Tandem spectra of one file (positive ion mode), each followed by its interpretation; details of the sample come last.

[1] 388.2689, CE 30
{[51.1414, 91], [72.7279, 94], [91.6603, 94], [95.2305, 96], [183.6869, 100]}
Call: Best ion formula, uncertain: C20H38NO6+. This scan alone may not settle the call. Much of the strong signal is not assigned to this ion. RT = 851 s

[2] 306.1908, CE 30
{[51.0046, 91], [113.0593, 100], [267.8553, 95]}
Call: The ion is C14H28NO6+. Another ion of the same compound would help confirm this. Much of the strong signal is not assigned to this ion. RT = 851 s

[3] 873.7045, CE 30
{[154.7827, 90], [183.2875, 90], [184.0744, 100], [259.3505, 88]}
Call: Best ion formula, uncertain: C49H98N2O8P+. This scan alone may not settle the call. Much of the strong signal is not assigned to this ion. RT = 851 s

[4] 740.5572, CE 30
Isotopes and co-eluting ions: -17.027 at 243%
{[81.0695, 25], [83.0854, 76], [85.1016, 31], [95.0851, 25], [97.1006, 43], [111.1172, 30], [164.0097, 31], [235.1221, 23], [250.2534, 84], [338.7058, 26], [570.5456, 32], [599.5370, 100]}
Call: Neutral losses: C2H8NO4P to 599.5370. By mass alone: 97.1006 C7H13+, 95.0851 C7H11+, 83.0854 C6H11+, 81.0695 C6H9+. No confident formula. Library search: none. RT = 851 s

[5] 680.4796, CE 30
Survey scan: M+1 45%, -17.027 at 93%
{[439.2031, 12] = C26H32O4P+, [495.2655, 92] = C30H40O4P+, [496.2699, 5], [551.3286, 100] = C34H48O4P+, [552.3295, 5], [607.3907, 77] = C38H56O4P+ loss of C4H11N, [608.3975, 4], [663.4529, 31] = C42H64O4P+ loss of NH3}
Call: Likely Tris(2,4-di-tert-butylphenyl)phosphate, CC(C)(C)c1ccc(OP(=O)(Oc2ccc(C(C)(C)C)cc2C(C)(C)C)Oc2ccc(C(C)(C)C)cc2C(C)(C)C)c(C(C)(C)C)c1 (C42H63O4P, [M+NH4]+). Likely class: Organic phosphoric acids and derivatives. RT = 852 s.
Chance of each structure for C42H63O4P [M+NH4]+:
- Tris(2,4-di-tert-butylphenyl)phosphate, CC(C)(C)c1ccc(OP(=O)(Oc2ccc(C(C)(C)C)cc2C(C)(C)C)Oc2ccc(C(C)(C)C)cc2C(C)(C)C)c(C(C)(C)C)c1 70%
- tris(3,5-ditert-butylphenyl) phosphate, CC(C)(C)c1cc(OP(=O)(Oc2cc(C(C)(C)C)cc(C(C)(C)C)c2)Oc2cc(C(C)(C)C)cc(C(C)(C)C)c2)cc(C(C)(C)C)c1 4%
- none of these 26%

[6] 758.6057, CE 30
{[86.0964, 2], [97.0760, 2], [155.0105, 6] = C3H8O5P+, [184.0731, 100] = C5H15NO4P+, [250.2534, 4] = C17H32N+, [617.5482, 3]}
Call: C43H85NO7P+; most likely C43H84NO7P as [M+H]+. No structure assigned. Likely class: Glycerophospholipids. The spectrum may be mixed. RT = 852 s

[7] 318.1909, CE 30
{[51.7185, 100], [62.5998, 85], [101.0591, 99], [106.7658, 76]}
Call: Best ion formula, uncertain: C15H28NO6+. This scan alone may not settle the call. Much of the strong signal is not assigned to this ion. RT = 852 s

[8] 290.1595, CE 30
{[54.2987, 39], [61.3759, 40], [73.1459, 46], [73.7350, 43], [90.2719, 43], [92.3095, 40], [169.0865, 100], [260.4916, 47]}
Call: The ion is C13H24NO6+. This scan alone may not settle the call. Much of the strong signal is not assigned to this ion. RT = 852 s

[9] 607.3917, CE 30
{[383.1403, 10] = C22H24O4P+, [439.2027, 39] = C26H32O4P+, [440.2062, 3], [495.2650, 100] = C30H40O4P+, [496.2687, 7], [551.3278, 27] = C34H48O4P+ loss of C4H8, [552.3306, 2], [607.3906, 4] = precursor}
Call: C38H56O4P+; most likely C38H55O4P as [M+H]+. No structure assigned. Likely class: Organic phosphoric acids and derivatives. RT = 853 s.
Chance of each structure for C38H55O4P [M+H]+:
- CC(C)(C)c1ccc(OP(=O)(Oc2ccc(C(C)(C)C)cc2C(C)(C)C)Oc2ccc(C(C)(C)C)cc2C(C)(C)C)cc1 (in silico) 16%
- (2-tert-butylphenyl) bis(2,4-ditert-butylphenyl) phosphate, CC(C)(C)c1ccc(OP(=O)(Oc2ccccc2C(C)(C)C)Oc2ccc(C(C)(C)C)cc2C(C)(C)C)c(C(C)(C)C)c1 4%
- none of these 80%

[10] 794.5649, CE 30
{[86.0964, 4], [131.1176, 10], [132.1381, 100] = C7H18NO+, [184.0732, 3]}
Call: Tentatively PE-NMe2(18:0/18:2(9Z,12Z)), CCCCCC=CCC=CCCCCCCCC(=O)OC(COC(=O)CCCCCCCCCCCCCCCCC)COP(=O)(O)OCCN(C)C or a related isomer (C43H82NO8P, [M+Na]+). Another ion of the same compound would help confirm this. RT = 854 s

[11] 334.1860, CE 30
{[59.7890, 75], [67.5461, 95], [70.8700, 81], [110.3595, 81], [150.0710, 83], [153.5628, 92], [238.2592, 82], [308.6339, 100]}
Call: Best ion formula, uncertain: C15H28NO7+. This scan alone may not settle the call. Much of the strong signal is not assigned to this ion. RT = 854 s

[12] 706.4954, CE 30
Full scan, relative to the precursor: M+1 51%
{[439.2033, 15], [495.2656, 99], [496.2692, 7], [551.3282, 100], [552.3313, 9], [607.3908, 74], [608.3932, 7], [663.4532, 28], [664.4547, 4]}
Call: Candidate ion formulas, none certain: C44H69NO4P+ (score 0.44, explains 77%). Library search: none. RT = 855 s

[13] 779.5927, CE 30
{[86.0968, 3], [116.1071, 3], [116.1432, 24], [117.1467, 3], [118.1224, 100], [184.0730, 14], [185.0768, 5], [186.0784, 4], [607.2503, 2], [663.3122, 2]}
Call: By mass alone: 118.1224 C6H16NO+, 116.1432 C7H18N+. No confident formula. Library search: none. RT = 855 s

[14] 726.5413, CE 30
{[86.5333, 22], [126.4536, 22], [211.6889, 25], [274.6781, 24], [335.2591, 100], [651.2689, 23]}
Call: Best ion formula, uncertain: C41H77NO7P+. This scan alone may not settle the call. Much of the strong signal is not assigned to this ion. RT = 855 s

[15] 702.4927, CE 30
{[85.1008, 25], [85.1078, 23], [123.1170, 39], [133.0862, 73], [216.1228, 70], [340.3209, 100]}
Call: By mass alone: 133.0862 C6H13O3+, 123.1170 C9H15+, 85.1008 C6H13+. Commonly read as 133.0862 (polyethylene glycol unit), though other structures fit. Candidate ion formulas, none certain: C41H68NO8+ (score 0.35, explains 89%). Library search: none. RT = 856 s

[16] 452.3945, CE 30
{[55.8983, 72], [89.0594, 85], [89.9525, 69], [133.0855, 100], [239.1491, 81] = C10H23O6+, [308.7919, 79]}
Call: Best ion formula, uncertain: C24H54NO6+. RT = 856 s.
Chance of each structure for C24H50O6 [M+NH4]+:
- CCCCCCCCCCCCCCOCCOCCOCCOCCOCCO 30%
- none of these 70%

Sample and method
Organism: Caenorhabditis elegans
Acquired on: Thermo Orbitrap ID-X Tribrid
This injection: material: whole worms (day 1 adults); medium: NGM plates with OP50, 51 mM NaCl; method: positive mode lipidomics, C18; time: day 1 adult; genotype: osm-8(dr170) mutant; chromatography: Reversed phase; Thermo Accucore Vanquish C18+ UHPLC (100 x 2.1mm, 1.5um)
Project: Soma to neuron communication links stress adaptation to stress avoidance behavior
